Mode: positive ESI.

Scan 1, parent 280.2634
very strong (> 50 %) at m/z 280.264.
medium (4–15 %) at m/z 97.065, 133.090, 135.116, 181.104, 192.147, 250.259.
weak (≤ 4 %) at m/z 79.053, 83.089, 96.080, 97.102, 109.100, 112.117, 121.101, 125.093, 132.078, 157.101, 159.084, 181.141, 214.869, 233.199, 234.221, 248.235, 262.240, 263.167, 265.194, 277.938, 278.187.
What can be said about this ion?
Tentative composition C18H34NO+. A better scan would help confirm this. Eluted at 6.7 min.

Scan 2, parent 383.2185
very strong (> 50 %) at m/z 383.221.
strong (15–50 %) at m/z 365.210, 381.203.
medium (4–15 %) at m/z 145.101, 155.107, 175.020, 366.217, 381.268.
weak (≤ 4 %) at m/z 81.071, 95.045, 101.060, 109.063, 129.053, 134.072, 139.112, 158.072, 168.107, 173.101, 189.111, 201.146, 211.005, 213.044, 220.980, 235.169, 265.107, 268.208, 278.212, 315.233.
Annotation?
Tentative composition C22H32NaO4+. A better scan would help confirm this. Eluted at 6.7 min.

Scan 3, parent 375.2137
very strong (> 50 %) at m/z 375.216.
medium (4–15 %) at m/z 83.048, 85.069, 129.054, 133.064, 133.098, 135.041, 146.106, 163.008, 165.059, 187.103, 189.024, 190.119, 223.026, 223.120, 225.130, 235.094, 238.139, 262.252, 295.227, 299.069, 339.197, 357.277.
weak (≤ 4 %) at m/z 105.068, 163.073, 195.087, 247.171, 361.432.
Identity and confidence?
Tentative composition C20H32NaO5+. A better scan would help confirm this. Eluted at 6.6 min.

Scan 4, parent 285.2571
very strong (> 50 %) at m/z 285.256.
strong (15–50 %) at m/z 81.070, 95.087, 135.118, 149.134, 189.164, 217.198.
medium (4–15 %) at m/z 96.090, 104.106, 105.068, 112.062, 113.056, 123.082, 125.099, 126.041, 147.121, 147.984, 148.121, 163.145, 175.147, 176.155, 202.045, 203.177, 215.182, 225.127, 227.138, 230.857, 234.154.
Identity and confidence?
Ion formula C21H33+; adduct and structure open. A better scan would help confirm this. Eluted at 5.9 min.

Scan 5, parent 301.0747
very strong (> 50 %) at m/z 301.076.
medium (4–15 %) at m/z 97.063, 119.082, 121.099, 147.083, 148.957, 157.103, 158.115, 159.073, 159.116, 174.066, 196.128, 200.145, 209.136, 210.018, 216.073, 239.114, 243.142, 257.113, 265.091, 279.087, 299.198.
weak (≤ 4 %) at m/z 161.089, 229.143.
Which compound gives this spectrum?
Tentative composition C18H15NaOP+. This ion alone may not settle the call. Eluted at 5.8 min.

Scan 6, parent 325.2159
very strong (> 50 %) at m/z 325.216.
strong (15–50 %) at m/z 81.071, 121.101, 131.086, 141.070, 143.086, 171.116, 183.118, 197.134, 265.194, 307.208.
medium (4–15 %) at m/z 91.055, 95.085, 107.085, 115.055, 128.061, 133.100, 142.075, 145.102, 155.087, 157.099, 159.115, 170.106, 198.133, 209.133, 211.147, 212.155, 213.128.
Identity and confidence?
Ion formula C22H29O2+; adduct and structure open. Eluted at 6.6 min.

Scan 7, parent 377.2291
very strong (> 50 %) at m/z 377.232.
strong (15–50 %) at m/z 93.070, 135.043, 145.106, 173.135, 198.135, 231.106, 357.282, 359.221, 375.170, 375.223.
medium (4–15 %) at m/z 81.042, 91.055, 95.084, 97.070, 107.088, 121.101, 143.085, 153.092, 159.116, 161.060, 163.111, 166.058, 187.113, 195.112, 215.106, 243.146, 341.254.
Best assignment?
Low-mass fragments fit 143.085 C11H11+, 121.101 C9H13+, 93.070 C7H9+. Eluted at 6.6 min.

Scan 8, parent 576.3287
very strong (> 50 %) at m/z 184.072 [C9H12O4+•].
strong (15–50 %) at m/z 104.108 [C5H14NO+], 558.323, 576.330 [C28H51NO9P+ (precursor)].
medium (4–15 %) at m/z 86.095, 124.998, 258.113 [C15H16NO3+], 574.314.
weak (≤ 4 %) at m/z 104.027, 105.111, 149.133, 165.049, 165.097, 171.081, 185.074, 211.103, 231.120, 288.929, 396.165, 511.124, 533.088, 538.243, 557.312, 559.322, 560.302, 560.346, 573.294, 574.451.
Identity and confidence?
Tentative composition C28H51NO9P+. Eluted at 6.0 min.

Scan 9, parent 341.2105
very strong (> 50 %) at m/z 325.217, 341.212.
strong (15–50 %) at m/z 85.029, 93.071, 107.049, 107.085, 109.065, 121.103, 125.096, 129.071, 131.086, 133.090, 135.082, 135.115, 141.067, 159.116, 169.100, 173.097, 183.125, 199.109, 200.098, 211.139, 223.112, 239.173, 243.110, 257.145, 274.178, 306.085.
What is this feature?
Tentative composition C22H29O3+. A better scan would help confirm this. Eluted at 6.6 min.

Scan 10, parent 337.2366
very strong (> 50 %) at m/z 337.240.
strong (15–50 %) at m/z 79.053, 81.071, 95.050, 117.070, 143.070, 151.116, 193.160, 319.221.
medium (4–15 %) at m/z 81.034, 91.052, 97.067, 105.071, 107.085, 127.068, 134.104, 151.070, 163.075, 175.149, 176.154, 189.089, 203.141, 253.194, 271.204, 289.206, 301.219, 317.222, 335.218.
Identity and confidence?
Low-mass fragments fit 117.070 C9H9+, 95.050 C6H7O+, 81.034 C5H5O+. Eluted at 6.6 min.

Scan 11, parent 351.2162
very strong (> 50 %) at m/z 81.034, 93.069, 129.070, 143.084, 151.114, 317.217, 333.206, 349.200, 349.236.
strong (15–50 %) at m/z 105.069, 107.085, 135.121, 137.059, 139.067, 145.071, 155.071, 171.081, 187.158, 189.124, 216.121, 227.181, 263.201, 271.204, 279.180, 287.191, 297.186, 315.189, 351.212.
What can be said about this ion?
Tentative composition C20H31O5+. Some main peaks are unassigned, so the spectrum may be mixed. Eluted at 5.8 min.

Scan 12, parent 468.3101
very strong (> 50 %) at m/z 184.074 [C5H15NO4P+].
strong (15–50 %) at m/z 185.072, 468.308 [C22H47NO7P+ (precursor)].
medium (4–15 %) at m/z 82.029 [C4H4NO+], 102.055 [C4H8NO2+], 105.049, 129.033 [C9H5O+], 131.049 [C9H7O+], 153.056, 161.093, 184.038 [C4H11NO5P+], 202.034, 203.186, 209.114, 235.080, 269.105, 289.216 [C19H29O2+], 307.136, 353.142, 357.167, 363.118, 368.135, 395.296, 399.218, 448.255, 466.272, 466.300, 466.331.
Annotation?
Ion formula C22H47NO7P+; adduct and structure open. A better scan would help confirm this. Eluted at 6.9 min.

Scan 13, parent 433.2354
very strong (> 50 %) at m/z 261.224, 335.258 [C21H35O3+ (loss of H3PO4)], 415.224 [C21H36O6P+ (loss of H2O)].
strong (15–50 %) at m/z 98.986, 155.013, 173.023, 243.210 [C18H27+].
medium (4–15 %) at m/z 84.078, 85.066, 95.049 [C6H7O+], 107.086 [C8H11+], 109.063, 109.101 [C8H13+], 130.924, 133.099, 135.114, 149.130, 163.148 [C12H19+], 179.038, 185.135, 212.056, 233.227 [C17H29+], 236.062, 255.277, 259.203, 262.223, 336.256, 347.142.
Best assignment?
A weak lead: LPA 18:3, C21H37O7P, [M+H]+. Eluted at 6.5 min.

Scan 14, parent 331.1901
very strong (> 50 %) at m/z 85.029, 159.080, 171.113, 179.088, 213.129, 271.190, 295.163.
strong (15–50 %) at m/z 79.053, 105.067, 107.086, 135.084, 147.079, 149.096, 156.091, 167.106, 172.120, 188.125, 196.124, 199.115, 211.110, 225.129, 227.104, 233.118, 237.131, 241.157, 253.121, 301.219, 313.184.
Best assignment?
Tentative composition C20H27O4+. Eluted at 6.0 min.

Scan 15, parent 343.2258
very strong (> 50 %) at m/z 85.029 [C4H5O2+], 117.070 [C9H9+], 325.217 [C22H29O2+ (loss of H2O)], 343.225 [C22H31O3+ (precursor)].
strong (15–50 %) at m/z 79.053, 86.032, 91.054 [C7H7+], 105.069 [C8H9+], 107.050 [C7H7O+], 107.085 [C8H11+], 109.100, 129.071, 141.070 [C11H9+], 142.075, 143.086 [C11H11+], 145.101 [C11H13+], 155.084, 159.119, 169.103, 170.110 [C13H14+•], 171.117 [C13H15+], 185.132 [C14H17+], 195.116 [C15H15+], 197.137, 199.108, 211.146, 213.164 [C16H21+], 225.160.
Annotation?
Tentative composition C22H31O3+. A better scan would help confirm this. Eluted at 6.5 min.

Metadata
Organism: Homo sapiens
Mass spectrometer: maXis 4G
Preparation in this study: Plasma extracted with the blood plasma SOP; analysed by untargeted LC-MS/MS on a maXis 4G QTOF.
Clinical group: healthy
Material: blood plasma
Title: Nobel twin study blood plasma
